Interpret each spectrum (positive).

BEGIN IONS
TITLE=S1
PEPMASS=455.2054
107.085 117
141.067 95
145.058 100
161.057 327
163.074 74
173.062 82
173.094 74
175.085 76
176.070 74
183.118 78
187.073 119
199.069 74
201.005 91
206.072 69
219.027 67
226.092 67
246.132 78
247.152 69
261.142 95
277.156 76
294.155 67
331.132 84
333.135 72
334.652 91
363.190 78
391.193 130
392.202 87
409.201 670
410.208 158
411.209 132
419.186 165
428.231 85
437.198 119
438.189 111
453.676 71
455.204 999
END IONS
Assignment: Tentative composition C26H31O7+. Observed at 227 s.

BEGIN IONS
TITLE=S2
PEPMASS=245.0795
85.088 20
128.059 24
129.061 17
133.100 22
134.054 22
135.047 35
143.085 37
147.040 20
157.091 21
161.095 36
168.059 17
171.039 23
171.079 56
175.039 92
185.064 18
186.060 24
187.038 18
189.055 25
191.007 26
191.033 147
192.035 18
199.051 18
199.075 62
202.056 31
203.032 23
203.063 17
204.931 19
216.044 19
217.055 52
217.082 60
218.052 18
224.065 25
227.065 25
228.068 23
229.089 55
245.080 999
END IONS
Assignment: Neutral losses: CO to 217.082, C3H6 to 203.032, C2H2O3 to 171.079. Tentative composition C14H13O4+. Observed at 227 s.

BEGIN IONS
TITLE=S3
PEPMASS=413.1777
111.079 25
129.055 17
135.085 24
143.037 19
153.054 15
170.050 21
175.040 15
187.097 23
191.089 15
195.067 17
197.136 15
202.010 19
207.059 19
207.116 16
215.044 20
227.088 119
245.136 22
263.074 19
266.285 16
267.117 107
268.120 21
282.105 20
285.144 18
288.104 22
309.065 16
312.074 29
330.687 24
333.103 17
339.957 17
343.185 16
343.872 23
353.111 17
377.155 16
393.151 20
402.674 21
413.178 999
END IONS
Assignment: Neutral losses: 2 H2O to 377.155, C6H10O4 to 267.117. Tentative composition C20H29O9+. A better scan would help confirm this. Observed at 228 s.

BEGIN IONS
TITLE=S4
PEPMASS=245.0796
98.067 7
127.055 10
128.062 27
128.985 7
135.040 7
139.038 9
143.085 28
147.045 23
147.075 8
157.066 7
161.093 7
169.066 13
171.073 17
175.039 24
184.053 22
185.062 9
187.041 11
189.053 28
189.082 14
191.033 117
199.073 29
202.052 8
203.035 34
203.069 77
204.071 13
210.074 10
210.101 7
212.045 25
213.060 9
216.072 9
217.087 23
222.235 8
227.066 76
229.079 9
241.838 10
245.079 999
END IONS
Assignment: Neutral losses: H2O to 227.066, CH2O2 to 199.073. Ion C14H13O4+, likely [M+H]+ of C14H12O4; structure open. A better scan would help confirm this. Observed at 228 s.

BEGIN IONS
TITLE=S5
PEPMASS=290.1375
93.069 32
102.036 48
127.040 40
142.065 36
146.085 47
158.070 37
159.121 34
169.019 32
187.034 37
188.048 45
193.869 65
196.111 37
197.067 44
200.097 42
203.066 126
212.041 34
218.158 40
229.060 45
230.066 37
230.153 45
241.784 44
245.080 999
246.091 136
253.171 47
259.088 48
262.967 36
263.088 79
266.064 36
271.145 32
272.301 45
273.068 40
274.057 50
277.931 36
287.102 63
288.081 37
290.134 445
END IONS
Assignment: Tentative composition C16H20NO4+. A better scan would help confirm this. Observed at 230 s.

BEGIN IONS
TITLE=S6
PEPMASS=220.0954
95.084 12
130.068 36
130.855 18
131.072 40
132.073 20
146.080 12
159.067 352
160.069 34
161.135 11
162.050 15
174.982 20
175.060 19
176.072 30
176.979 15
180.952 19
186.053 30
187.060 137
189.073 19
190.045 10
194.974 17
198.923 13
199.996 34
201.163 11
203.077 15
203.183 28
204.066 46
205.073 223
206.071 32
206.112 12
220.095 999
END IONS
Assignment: Ion formula C12H14NO3+; adduct and structure open. A better scan would help confirm this. Observed at 231 s.

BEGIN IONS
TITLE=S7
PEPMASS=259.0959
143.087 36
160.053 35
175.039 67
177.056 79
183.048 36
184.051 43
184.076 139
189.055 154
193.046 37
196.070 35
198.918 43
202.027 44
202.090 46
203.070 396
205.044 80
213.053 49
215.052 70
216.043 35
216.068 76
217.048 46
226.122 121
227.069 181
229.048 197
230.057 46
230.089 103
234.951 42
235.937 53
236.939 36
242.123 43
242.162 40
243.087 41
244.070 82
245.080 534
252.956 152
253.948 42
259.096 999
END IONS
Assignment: Neutral losses: CH4O to 227.069. Tentative composition C15H15O4+. Observed at 231 s.

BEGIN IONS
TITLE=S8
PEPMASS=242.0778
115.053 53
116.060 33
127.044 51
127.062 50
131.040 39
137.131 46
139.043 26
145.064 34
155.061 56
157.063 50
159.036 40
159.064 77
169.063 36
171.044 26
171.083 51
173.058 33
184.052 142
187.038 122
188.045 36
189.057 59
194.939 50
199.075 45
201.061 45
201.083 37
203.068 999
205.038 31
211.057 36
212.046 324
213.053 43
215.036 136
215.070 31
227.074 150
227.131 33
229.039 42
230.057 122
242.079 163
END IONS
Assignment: Tentative composition C12H13NNaO3+. A better scan would help confirm this. Observed at 231 s.

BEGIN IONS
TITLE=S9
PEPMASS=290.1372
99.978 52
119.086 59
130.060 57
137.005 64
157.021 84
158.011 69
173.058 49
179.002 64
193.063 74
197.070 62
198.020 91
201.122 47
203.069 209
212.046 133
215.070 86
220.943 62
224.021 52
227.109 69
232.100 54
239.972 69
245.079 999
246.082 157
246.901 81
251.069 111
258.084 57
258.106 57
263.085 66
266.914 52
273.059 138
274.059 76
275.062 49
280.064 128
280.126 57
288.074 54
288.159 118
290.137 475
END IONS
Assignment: Neutral losses: C2H7N to 245.079. Tentative composition C16H20NO4+. Observed at 231 s.

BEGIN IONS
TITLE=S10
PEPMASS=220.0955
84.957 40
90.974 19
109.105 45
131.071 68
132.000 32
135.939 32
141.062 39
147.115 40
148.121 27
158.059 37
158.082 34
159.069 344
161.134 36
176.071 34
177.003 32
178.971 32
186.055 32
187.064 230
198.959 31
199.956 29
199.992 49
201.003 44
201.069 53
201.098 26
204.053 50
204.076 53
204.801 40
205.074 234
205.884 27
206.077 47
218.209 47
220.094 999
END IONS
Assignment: Tentative composition C12H14NO3+. Observed at 232 s.

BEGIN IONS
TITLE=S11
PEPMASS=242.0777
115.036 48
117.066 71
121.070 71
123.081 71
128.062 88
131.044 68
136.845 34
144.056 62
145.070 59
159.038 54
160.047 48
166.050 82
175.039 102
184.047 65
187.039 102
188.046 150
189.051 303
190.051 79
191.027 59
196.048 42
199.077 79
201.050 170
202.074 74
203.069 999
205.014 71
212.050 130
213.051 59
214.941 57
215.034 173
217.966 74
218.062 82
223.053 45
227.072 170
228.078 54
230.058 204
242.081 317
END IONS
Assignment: Tentative composition C12H13NNaO3+. A better scan would help confirm this. Observed at 232 s.

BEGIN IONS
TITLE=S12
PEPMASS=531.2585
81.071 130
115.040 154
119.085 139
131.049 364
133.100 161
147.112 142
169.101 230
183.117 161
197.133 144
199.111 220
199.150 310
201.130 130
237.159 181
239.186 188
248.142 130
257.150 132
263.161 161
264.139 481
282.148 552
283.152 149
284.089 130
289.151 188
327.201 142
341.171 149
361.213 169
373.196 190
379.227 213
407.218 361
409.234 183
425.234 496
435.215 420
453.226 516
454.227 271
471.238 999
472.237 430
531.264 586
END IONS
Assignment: Neutral losses: C2H4O2 to 471.238. Low-mass fragments fit 169.101 C13H13+, 119.085 C9H11+, 81.071 C6H9+. Observed at 234 s.

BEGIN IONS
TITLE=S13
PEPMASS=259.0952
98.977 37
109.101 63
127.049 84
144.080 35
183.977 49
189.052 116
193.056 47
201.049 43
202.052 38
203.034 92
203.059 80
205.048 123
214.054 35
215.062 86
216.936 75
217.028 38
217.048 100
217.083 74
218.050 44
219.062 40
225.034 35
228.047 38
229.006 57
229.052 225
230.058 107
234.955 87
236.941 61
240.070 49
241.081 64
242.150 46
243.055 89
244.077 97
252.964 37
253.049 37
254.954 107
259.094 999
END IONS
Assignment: Neutral losses: C2H2O to 217.083, C3H6 to 217.048. Tentative composition C15H15O4+. Observed at 234 s.

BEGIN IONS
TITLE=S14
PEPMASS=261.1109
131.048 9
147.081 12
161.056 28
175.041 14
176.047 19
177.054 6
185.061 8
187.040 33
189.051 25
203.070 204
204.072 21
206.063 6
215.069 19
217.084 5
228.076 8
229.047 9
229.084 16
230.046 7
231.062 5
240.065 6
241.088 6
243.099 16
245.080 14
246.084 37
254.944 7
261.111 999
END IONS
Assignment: Ion formula C15H17O4+; adduct and structure open. A better scan would help confirm this. Observed at 236 s.

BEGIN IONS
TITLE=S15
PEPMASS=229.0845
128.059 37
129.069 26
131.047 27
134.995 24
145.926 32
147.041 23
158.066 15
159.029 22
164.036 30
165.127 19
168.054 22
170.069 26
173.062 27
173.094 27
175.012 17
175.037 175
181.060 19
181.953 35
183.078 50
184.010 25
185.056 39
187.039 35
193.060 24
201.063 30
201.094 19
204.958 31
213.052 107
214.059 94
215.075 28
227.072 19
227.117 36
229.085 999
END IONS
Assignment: Neutral losses: CH2O2 to 183.078. Tentative composition C14H13O3+. Observed at 236 s.

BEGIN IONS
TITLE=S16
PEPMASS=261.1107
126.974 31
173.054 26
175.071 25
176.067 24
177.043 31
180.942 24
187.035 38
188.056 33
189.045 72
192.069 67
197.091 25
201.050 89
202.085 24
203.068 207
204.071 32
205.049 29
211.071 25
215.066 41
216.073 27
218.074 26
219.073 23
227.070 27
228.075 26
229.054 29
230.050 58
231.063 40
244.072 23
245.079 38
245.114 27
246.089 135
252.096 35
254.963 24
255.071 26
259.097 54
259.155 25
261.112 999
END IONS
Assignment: Ion formula C15H17O4+; adduct and structure open. A better scan would help confirm this. Observed at 239 s.

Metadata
Organism: Citrus sinensis
Instrument: maXis 4G
Preparation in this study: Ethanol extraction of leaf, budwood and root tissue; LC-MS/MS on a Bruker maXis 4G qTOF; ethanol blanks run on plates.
Disease rating: 3
Material: Leaf
Genotype: rootstock Cleopatra Mandarin
Extract: ethanol
Strain: Temple scion
Setting: orchard grove
Data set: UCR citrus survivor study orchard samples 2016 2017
